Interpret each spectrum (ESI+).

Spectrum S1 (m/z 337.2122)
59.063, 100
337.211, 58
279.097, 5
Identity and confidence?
Ion formula probably C18H34KO3+. Another ion of the same compound would help confirm this. It comes off at 1.5 min.

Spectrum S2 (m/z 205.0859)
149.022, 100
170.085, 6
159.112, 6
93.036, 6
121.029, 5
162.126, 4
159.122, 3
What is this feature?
Ion C12H13O3+, likely [M+H]+ of C12H12O3; structure open. A better scan would help confirm this. It comes off at 1.5 min.
Peaks: 121.029: C7H5O2+; 149.022: C8H5O3+

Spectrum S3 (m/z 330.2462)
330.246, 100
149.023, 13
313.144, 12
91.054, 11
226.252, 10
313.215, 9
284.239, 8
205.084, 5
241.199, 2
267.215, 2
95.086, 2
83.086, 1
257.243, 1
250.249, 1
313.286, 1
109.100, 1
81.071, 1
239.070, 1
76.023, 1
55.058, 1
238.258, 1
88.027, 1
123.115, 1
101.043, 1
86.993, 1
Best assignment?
Ion C18H36NO2S+, likely [M+H]+ of C18H35NO2S; structure open. It comes off at 1.5 min.

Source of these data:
Source: Homo sapiens
Time: 24 h
Treatment: oleic acid 200 uM
Genotype: PPP1R3B knockdown (shRNA 2640)
Strain: HuH-7 Lok
Material: cultured hepatoma cells
Medium: delipidated serum DMEM
Method: positive mode QTOF lipidomics
Title: Metabolomics Workbench ST000678 - GNPS - Functional genomics study on Non Alcoholic fatty liver disease (NAFLD)
Keywords: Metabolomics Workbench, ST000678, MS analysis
